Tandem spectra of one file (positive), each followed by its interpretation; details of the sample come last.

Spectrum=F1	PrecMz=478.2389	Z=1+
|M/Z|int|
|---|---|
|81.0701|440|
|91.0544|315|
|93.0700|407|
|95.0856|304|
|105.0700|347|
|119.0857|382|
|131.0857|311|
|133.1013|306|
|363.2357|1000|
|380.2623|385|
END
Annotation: Ranked ion formulas (unconfirmed): C22H41NO6PS+, score 0.08. Precursor loses H3PO4 to 380.2623. Low-mass fragments fit 133.1013 C10H13+, 131.0857 C10H11+, 119.0857 C9H11+, 105.0700 C8H9+, 95.0856 C7H11+, 93.0700 C7H9+, 91.0544 C7H7+, 81.0701 C6H9+. RT = 7.8 min

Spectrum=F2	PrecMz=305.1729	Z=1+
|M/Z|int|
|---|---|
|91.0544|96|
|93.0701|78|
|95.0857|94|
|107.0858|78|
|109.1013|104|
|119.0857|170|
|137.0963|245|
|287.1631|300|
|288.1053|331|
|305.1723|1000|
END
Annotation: Ion formula probably C16H26NaO4+. This ion alone may not settle the call. RT = 7.6 min.
Assigned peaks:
- 305.1723 = C16H26NaO4+ precursor
- 287.1631 = C16H24NaO3+ loss of H2O
- 137.0963 = C9H13O+ loss of C7H13NaO3
- 119.0857 = C9H11+ loss of C7H15NaO4
- 109.1013 = C8H13+ loss of C8H13NaO4
- 107.0858 = C8H11+ loss of C8H15NaO4
- 95.0857 = C7H11+
- 93.0701 = C7H9+
- 91.0544 = C7H7+

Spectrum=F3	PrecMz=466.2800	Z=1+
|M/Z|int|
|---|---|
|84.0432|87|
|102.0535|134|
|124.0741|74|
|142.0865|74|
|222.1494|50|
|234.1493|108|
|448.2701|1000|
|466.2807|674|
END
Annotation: C25H40NO7+; most likely C25H39NO7 as [M+H]+. No structure assigned. RT = 7.8 min.
Assigned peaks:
- 466.2807 = C25H40NO7+ precursor
- 448.2701 = C25H38NO6+ loss of H2O
- 234.1493 = C14H20NO2+
- 222.1494 = C13H20NO2+
- 142.0865 = C7H12NO2+

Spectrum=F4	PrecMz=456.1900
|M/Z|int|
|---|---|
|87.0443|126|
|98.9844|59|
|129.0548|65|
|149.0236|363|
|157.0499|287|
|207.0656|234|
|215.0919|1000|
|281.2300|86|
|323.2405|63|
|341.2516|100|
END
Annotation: Ranked ion formulas (unconfirmed): C20H31N3O7P+, score 0.21; C21H31ClN3O6+, score 0.09. Low-mass fragments fit 157.0499 C7H9O4+, 129.0548 C6H9O3+, 87.0443 C4H7O2+. RT = 7.6 min

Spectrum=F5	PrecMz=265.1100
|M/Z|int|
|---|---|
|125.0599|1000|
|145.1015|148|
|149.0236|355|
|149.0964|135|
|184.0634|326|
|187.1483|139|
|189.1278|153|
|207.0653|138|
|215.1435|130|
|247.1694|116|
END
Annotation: Low-mass fragments fit 149.0964 C10H13O+, 145.1015 C11H13+. RT = 7.8 min

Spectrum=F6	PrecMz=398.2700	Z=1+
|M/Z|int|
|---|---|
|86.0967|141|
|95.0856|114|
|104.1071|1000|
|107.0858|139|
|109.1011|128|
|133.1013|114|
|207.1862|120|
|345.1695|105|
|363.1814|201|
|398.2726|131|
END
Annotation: Ranked ion formulas (unconfirmed): C25H36NO3+, score 0.38. Low-mass fragments fit 133.1013 C10H13+, 109.1011 C8H13+, 107.0858 C8H11+, 104.1071 C5H14NO+, 95.0856 C7H11+, 86.0967 C5H12N+. RT = 7.8 min

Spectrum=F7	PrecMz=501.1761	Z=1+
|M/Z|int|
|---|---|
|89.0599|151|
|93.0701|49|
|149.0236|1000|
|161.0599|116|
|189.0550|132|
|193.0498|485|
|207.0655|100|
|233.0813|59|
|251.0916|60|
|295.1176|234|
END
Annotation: C26H29O10+; most likely C26H28O10 as [M+H]+. No structure assigned. RT = 7.9 min.
Assigned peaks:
- 295.1176 = C15H19O6+
- 251.0916 = C13H15O5+
- 233.0813 = C13H13O4+
- 207.0655 = C11H11O4+
- 193.0498 = C10H9O4+
- 189.0550 = C11H9O3+
- 161.0599 = C10H9O2+
- 149.0236 = C8H5O3+
- 93.0701 = C7H9+
- 89.0599 = C4H9O2+

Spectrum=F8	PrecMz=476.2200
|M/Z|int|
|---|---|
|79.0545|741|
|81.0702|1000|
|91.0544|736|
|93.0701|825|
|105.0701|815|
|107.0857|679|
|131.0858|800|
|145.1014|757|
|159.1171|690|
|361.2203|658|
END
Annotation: Low-mass fragments fit 159.1171 C12H15+, 145.1014 C11H13+, 131.0858 C10H11+, 107.0857 C8H11+, 105.0701 C8H9+, 93.0701 C7H9+, 91.0544 C7H7+, 81.0702 C6H9+, 79.0545 C6H7+. RT = 7.5 min

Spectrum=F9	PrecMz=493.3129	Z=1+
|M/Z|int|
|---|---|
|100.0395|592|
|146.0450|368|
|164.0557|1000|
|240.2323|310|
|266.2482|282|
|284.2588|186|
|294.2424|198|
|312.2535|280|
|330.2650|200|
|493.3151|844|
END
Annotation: Low-mass fragments fit 146.0450 C5H8NO4+, 100.0395 C4H6NO2+. RT = 8.0 min

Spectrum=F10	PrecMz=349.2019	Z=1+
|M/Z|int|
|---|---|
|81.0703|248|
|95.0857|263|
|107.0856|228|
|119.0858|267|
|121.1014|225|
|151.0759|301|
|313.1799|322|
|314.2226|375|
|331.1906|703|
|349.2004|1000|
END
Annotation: C20H29O5+; most likely C20H28O5 as [M+H]+. No structure assigned. RT = 7.7 min.
Assigned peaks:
- 349.2004 = C20H29O5+ precursor
- 331.1906 = C20H27O4+ loss of H2O
- 313.1799 = C20H25O3+ loss of 2 H2O
- 151.0759 = C9H11O2+ loss of C11H18O3
- 121.1014 = C9H13+
- 119.0858 = C9H11+
- 107.0856 = C8H11+
- 95.0857 = C7H11+
- 81.0703 = C6H9+

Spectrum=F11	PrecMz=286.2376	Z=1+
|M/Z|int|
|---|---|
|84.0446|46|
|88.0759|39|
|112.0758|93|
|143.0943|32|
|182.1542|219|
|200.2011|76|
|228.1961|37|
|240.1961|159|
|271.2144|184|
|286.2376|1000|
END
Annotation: Ion formula probably C16H32NO3+. RT = 7.6 min.
Assigned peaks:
- 286.2376 = C16H32NO3+ precursor
- 240.1961 = C14H26NO2+ loss of C2H6O
- 228.1961 = C13H26NO2+ loss of C3H6O
- 200.2011 = C12H26NO+ loss of C4H6O2
- 182.1542 = C11H20NO+ loss of C5H12O2
- 112.0758 = C6H10NO+ loss of C10H22O2
- 88.0759 = C4H10NO+ loss of C12H22O2
- 84.0446 = C4H6NO+

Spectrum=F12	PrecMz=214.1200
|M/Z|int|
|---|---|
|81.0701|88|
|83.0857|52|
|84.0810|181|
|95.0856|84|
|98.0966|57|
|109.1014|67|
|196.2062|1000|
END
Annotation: Low-mass fragments fit 109.1014 C8H13+, 98.0966 C6H12N+, 95.0856 C7H11+, 84.0810 C5H10N+, 83.0857 C6H11+, 81.0701 C6H9+. RT = 7.8 min

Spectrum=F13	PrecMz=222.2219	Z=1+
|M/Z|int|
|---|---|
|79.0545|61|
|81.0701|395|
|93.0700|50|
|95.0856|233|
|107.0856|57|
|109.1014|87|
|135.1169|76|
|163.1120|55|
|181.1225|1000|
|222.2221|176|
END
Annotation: Composition C15H28N+; not identified further. Some main peaks are unassigned, so the spectrum may be mixed. RT = 7.8 min

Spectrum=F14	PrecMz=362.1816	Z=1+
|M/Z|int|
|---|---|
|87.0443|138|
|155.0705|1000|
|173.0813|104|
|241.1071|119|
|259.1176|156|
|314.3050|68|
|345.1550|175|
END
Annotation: Tentatively CC1CC(=O)OC(C)CC(=O)OC(C)CC(=O)OC(C)CC(=O)O1 (C16H24O8, [M+NH4]+). RT = 8.1 min.
Assigned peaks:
- 345.1550 = C16H25O8+ loss of NH3
- 259.1176 = C12H19O6+ loss of C4H9NO2
- 241.1071 = C12H17O5+ loss of C4H11NO3
- 173.0813 = C8H13O4+ loss of C8H15NO4
- 155.0705 = C8H11O3+
- 87.0443 = C4H7O2+
Ranked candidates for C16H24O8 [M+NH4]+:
- CC1CC(=O)OC(C)CC(=O)OC(C)CC(=O)OC(C)CC(=O)O1: 60%
- other: 40%

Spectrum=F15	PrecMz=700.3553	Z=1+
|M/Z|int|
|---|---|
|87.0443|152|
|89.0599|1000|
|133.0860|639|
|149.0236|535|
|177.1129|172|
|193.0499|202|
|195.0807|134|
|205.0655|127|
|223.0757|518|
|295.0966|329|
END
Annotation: Ranked ion formulas (unconfirmed): C34H54NO14+, score 0.64. If right, neutral C34H50O14, [M+NH4]+. If C34H54NO14+: fragment formulas: 295.0966 C18H15O4+, 223.0757 C15H11O2+, 205.0655 C15H9O+, 195.0807 C14H11O+, 193.0499 C10H9O4+, 177.1129 C8H17O4+, 149.0236 C8H5O3+, 133.0860 C6H13O3+, 89.0599 C4H9O2+, 87.0443 C4H7O2+. RT = 7.8 min

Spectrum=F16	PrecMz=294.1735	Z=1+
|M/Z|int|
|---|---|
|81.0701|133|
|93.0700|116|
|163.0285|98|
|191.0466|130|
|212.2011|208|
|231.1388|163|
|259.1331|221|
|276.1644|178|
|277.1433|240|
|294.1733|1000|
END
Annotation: Low-mass fragments fit 93.0700 C7H9+, 81.0701 C6H9+. RT = 7.5 min

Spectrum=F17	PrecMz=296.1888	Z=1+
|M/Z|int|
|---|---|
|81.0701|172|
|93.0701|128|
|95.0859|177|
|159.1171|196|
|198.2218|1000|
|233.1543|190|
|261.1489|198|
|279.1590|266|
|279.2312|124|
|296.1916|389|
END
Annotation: Ranked ion formulas (unconfirmed): C13H30NO4S+, score 0.46. Low-mass fragments fit 159.1171 C12H15+, 95.0859 C7H11+, 93.0701 C7H9+, 81.0701 C6H9+. RT = 8.0 min

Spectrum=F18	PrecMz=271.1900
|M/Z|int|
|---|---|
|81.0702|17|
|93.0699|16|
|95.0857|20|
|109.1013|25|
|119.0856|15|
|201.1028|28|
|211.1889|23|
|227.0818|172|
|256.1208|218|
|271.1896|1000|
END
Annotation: Ion formula probably C15H27O4+. This scan alone may not settle the call. RT = 8.1 min

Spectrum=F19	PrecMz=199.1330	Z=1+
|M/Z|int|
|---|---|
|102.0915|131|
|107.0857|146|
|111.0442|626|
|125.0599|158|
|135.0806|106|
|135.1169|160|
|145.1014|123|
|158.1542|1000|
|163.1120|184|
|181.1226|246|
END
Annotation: C11H19O3+; most likely C11H18O3 as [M+H]+. No structure assigned. RT = 8.1 min.
Assigned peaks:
- 181.1226 = C11H17O2+ loss of H2O
- 163.1120 = C11H15O+ loss of 2 H2O
- 145.1014 = C11H13+ loss of 3 H2O
- 135.1169 = C10H15+ loss of CH2O2 + H2O
- 135.0806 = C9H11O+ loss of C2H8O2
- 125.0599 = C7H9O2+ loss of C4H10O
- 111.0442 = C6H7O2+ loss of C5H12O
- 107.0857 = C8H11+ loss of C3H8O3

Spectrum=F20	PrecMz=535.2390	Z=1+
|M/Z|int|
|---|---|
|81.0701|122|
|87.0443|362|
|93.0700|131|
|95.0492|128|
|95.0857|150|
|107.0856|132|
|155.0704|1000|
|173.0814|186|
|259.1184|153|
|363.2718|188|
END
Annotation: [M+H]+ of C24H38O13, probably CC(O)CC(=O)OC(C)CC(=O)OC(C)CC(=O)OC(C)CC(=O)OC(C)CC(=O)OC(C)CC(=O)O. RT = 8.1 min.
Assigned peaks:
- 259.1184 = C12H19O6+
- 173.0814 = C8H13O4+
- 155.0704 = C8H11O3+
- 107.0856 = C8H11+
- 95.0857 = C7H11+
- 95.0492 = C6H7O+
- 93.0700 = C7H9+
- 87.0443 = C4H7O2+
- 81.0701 = C6H9+
Ranked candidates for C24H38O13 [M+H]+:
- CC(O)CC(=O)OC(C)CC(=O)OC(C)CC(=O)OC(C)CC(=O)OC(C)CC(=O)OC(C)CC(=O)O: 70%
- other: 30%

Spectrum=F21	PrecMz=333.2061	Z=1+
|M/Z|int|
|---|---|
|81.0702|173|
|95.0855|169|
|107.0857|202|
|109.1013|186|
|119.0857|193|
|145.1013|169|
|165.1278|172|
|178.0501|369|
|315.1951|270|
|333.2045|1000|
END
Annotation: Precursor loses H2O to 315.1951. Low-mass fragments fit 165.1278 C11H17O+, 145.1013 C11H13+, 119.0857 C9H11+, 109.1013 C8H13+, 107.0857 C8H11+, 95.0855 C7H11+, 81.0702 C6H9+. RT = 8.0 min

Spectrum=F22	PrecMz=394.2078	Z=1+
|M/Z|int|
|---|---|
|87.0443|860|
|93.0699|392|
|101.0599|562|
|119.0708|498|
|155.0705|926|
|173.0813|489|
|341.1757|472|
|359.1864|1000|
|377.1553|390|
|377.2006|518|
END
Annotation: Composition C17H32NO9+; not identified further. This scan alone may not settle the call. RT = 7.5 min.
Assigned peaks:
- 173.0813 = C8H13O4+
- 155.0705 = C8H11O3+
- 119.0708 = C5H11O3+
- 101.0599 = C5H9O2+
- 93.0699 = C7H9+
- 87.0443 = C4H7O2+

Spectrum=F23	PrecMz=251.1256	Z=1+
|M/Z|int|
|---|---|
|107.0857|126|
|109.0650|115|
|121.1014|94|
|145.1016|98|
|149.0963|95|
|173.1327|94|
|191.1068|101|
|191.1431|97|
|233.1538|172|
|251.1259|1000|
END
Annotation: C12H20NaO4+; most likely C12H20O4 as [M+Na]+. No structure assigned. This scan alone may not settle the call. RT = 7.5 min.
Assigned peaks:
- 251.1259 = C12H20NaO4+ precursor
- 191.1068 = C12H15O2+ loss of H5NaO2
- 149.0963 = C10H13O+ loss of C2H7NaO3
- 145.1016 = C11H13+ loss of CH7NaO4
- 121.1014 = C9H13+ loss of C3H7NaO4
- 109.0650 = C7H9O+ loss of C5H11NaO3
- 107.0857 = C8H11+ loss of C4H9NaO4

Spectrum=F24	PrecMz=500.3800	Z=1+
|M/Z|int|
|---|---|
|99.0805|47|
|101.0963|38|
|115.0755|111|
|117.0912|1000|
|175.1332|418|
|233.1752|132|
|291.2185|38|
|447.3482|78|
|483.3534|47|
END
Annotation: [M+NH4]+ of C24H50O9, probably PPG (8), CC(O)COC(C)COC(C)COC(C)COC(C)COC(C)COC(C)COC(C)CO. RT = 7.7 min.
Assigned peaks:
- 483.3534 = C24H51O9+ loss of NH3
- 233.1752 = C12H25O4+
- 175.1332 = C9H19O3+
- 117.0912 = C6H13O2+
- 115.0755 = C6H11O2+
- 99.0805 = C6H11O+
Ranked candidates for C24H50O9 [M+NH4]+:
- PPG (8), CC(O)COC(C)COC(C)COC(C)COC(C)COC(C)COC(C)COC(C)CO: 77%
- OCCCOCCCOCCCOCCCOCCCOCCCOCCCOCCCO: 5%
- CC(O)COC(C)COC(C)COC(C)COCC(C)OCC(C)OCC(C)OCC(C)O: 4%
- other: 14%

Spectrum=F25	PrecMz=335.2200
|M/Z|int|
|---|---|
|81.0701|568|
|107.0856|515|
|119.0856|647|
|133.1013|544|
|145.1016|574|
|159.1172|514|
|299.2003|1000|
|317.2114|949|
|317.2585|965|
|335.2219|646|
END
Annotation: Ion formula probably C18H32NaO4+. This ion alone may not settle the call. RT = 7.8 min.
Assigned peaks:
- 335.2219 = C18H32NaO4+ precursor
- 159.1172 = C12H15+ loss of C6H17NaO4
- 145.1016 = C11H13+ loss of C7H19NaO4
- 133.1013 = C10H13+
- 119.0856 = C9H11+
- 107.0856 = C8H11+
- 81.0701 = C6H9+

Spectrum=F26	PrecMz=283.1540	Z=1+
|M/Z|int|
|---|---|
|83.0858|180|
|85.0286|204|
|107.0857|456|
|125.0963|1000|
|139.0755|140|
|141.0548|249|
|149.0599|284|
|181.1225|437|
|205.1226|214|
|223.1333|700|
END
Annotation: C15H23O5+; most likely C15H22O5 as [M+H]+. No structure assigned. RT = 7.9 min.
Assigned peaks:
- 223.1333 = C13H19O3+ loss of C2H4O2
- 205.1226 = C13H17O2+ loss of C2H6O3
- 181.1225 = C11H17O2+ loss of C4H6O3
- 149.0599 = C9H9O2+ loss of C6H14O3
- 141.0548 = C7H9O3+ loss of C8H14O2
- 139.0755 = C8H11O2+ loss of C7H12O3
- 125.0963 = C8H13O+ loss of C7H10O4
- 107.0857 = C8H11+ loss of C7H12O5
- 85.0286 = C4H5O2+ loss of C11H18O3
- 83.0858 = C6H11+

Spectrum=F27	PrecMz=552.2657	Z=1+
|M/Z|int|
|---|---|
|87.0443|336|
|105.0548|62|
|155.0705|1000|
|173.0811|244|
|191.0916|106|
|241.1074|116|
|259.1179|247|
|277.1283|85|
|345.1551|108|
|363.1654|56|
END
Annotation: [M+NH4]+ of C24H38O13, probably CC(O)CC(=O)OC(C)CC(=O)OC(C)CC(=O)OC(C)CC(=O)OC(C)CC(=O)OC(C)CC(=O)O. Likely class: Carboxylic acids and derivatives. RT = 8.1 min.
Assigned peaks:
- 363.1654 = C16H27O9+ loss of C8H15NO4
- 345.1551 = C16H25O8+
- 277.1283 = C12H21O7+
- 259.1179 = C12H19O6+
- 241.1074 = C12H17O5+
- 191.0916 = C8H15O5+
- 173.0811 = C8H13O4+
- 155.0705 = C8H11O3+
- 105.0548 = C4H9O3+
- 87.0443 = C4H7O2+
Ranked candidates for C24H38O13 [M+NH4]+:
- CC(O)CC(=O)OC(C)CC(=O)OC(C)CC(=O)OC(C)CC(=O)OC(C)CC(=O)OC(C)CC(=O)O: 76%
- other: 24%

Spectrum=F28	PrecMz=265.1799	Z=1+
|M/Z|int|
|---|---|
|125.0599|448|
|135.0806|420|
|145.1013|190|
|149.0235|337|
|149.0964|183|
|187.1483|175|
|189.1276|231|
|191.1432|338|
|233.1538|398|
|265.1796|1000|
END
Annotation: C16H25O3+; most likely C16H24O3 as [M+H]+. No structure assigned. RT = 7.8 min.
Assigned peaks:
- 265.1796 = C16H25O3+ precursor
- 233.1538 = C15H21O2+ loss of CH4O
- 191.1432 = C13H19O+ loss of C3H6O2
- 189.1276 = C13H17O+ loss of C3H8O2
- 187.1483 = C14H19+ loss of C2H6O3
- 149.0964 = C10H13O+ loss of C6H12O2
- 145.1013 = C11H13+ loss of C5H12O3
- 135.0806 = C9H11O+ loss of C7H14O2
- 125.0599 = C7H9O2+ loss of C9H16O

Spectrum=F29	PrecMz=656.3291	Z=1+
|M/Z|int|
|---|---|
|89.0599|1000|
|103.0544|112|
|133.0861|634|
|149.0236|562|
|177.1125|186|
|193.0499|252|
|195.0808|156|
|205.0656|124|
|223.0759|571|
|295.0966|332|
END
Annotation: Ranked ion formulas (unconfirmed): C32H50NO13+, score 0.71. If right, neutral C32H46O13, [M+NH4]+. If C32H50NO13+: main product ions: 295.0966 C18H15O4+, 223.0759 C15H11O2+, 205.0656 C15H9O+, 195.0808 C14H11O+, 193.0499 C10H9O4+, 177.1125 C8H17O4+, 149.0236 C8H5O3+, 133.0861 C6H13O3+, 103.0544 C8H7+, 89.0599 C4H9O2+. RT = 7.7 min

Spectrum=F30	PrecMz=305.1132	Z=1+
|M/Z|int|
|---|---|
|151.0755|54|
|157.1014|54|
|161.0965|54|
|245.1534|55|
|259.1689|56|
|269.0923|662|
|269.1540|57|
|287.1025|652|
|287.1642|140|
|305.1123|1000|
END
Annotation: Ion formula probably C15H17N2O5+. RT = 7.5 min.
Assigned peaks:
- 305.1123 = C15H17N2O5+ precursor
- 287.1025 = C15H15N2O4+ loss of H2O
- 269.0923 = C15H13N2O3+ loss of 2 H2O
- 161.0965 = C11H13O+ loss of C4H4N2O4
- 157.1014 = C12H13+ loss of C3H4N2O5
- 151.0755 = C9H11O2+ loss of C6H6N2O3

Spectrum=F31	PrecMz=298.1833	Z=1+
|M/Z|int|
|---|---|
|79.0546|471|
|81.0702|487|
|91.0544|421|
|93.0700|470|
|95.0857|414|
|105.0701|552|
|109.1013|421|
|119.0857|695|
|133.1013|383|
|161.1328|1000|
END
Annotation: Ranked ion formulas (unconfirmed): C16H28NO2S+, score 0.73. If C16H28NO2S+: fragment formulas: 161.1328 C12H17+, 133.1013 C10H13+, 119.0857 C9H11+, 109.1013 C8H13+, 105.0701 C8H9+, 95.0857 C7H11+, 93.0700 C7H9+, 91.0544 C7H7+, 81.0702 C6H9+, 79.0546 C6H7+. RT = 7.8 min

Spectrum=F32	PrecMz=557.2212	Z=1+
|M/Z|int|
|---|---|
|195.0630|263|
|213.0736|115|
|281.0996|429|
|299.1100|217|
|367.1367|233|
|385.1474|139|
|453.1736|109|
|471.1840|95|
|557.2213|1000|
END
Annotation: [M+Na]+ of C24H38O13, probably CC(O)CC(=O)OC(C)CC(=O)OC(C)CC(=O)OC(C)CC(=O)OC(C)CC(=O)OC(C)CC(=O)O. RT = 8.1 min.
Assigned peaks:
- 557.2213 = C24H38NaO13+ precursor
- 471.1840 = C20H32NaO11+ loss of C4H6O2
- 453.1736 = C20H30NaO10+ loss of C4H8O3
- 385.1474 = C16H26NaO9+ loss of C8H12O4
- 367.1367 = C16H24NaO8+ loss of C8H14O5
- 299.1100 = C12H20NaO7+
- 281.0996 = C12H18NaO6+
- 213.0736 = C8H14NaO5+
- 195.0630 = C8H12NaO4+
Ranked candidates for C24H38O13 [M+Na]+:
- CC(O)CC(=O)OC(C)CC(=O)OC(C)CC(=O)OC(C)CC(=O)OC(C)CC(=O)OC(C)CC(=O)O: 79%
- other: 21%

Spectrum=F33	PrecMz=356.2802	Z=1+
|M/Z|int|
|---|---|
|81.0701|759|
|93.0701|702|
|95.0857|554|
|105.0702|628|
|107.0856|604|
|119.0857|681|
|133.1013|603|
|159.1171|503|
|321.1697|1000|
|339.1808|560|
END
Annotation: Low-mass fragments fit 133.1013 C10H13+, 119.0857 C9H11+, 107.0856 C8H11+, 105.0702 C8H9+, 95.0857 C7H11+, 93.0701 C7H9+, 81.0701 C6H9+. RT = 7.6 min

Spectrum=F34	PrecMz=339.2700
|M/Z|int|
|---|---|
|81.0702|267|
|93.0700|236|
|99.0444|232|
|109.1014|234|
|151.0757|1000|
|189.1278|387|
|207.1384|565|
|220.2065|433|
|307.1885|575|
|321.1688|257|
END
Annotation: Low-mass fragments fit 109.1014 C8H13+, 99.0444 C5H7O2+, 93.0700 C7H9+, 81.0702 C6H9+. RT = 7.5 min

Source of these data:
Source given for the study: environmental samples
Mass spectrometer: Q Exactive
Study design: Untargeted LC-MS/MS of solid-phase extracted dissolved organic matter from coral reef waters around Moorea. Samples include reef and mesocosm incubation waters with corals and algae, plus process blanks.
Sample: extract: solid-phase extraction (PPL); material: reef seawater dissolved organic matter (PPL extract); setting: coral reef, Moorea
Study: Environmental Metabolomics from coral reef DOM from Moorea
